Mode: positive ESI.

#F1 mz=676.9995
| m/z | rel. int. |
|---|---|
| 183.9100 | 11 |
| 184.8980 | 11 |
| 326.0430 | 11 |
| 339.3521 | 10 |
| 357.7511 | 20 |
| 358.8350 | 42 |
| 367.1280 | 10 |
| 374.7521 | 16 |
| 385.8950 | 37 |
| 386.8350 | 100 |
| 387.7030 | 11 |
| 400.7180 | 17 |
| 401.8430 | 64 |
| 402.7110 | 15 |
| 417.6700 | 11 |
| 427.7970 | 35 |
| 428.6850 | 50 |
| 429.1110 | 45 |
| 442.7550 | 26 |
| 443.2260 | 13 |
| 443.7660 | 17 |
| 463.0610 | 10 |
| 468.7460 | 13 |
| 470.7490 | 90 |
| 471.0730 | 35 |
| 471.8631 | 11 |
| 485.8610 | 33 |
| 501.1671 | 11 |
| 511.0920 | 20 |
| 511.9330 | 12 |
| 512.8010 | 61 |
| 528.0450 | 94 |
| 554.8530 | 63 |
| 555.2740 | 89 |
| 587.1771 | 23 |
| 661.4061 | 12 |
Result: Likely inorganic or metal-containing ion. Estimated probability 0.65. tR 26.7 min.

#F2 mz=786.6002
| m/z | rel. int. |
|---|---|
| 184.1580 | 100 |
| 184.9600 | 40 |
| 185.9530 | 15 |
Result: Ion formula probably C44H85NO8P+. Much of the strong signal is not assigned to this ion. tR 26.7 min.

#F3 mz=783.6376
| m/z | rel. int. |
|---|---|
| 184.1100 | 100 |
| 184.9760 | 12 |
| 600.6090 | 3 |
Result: Tentatively the lipid SM 40:3;O2 (C45H87N2O6P, [M+H]+). Estimated probability 0.62. tR 26.7 min.

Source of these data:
Source: Homo sapiens
Instrument: Orbitrap Eclipse
Preparation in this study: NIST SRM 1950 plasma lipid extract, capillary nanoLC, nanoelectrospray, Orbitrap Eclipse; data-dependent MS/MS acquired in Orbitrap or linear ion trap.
Method: MS/MS in quadrupole linear ion trap
Material: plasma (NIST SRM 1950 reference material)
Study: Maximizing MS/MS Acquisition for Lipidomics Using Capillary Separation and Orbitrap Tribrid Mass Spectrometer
Keywords: lipidomics, nanoLC, tribrid instrument
Accession: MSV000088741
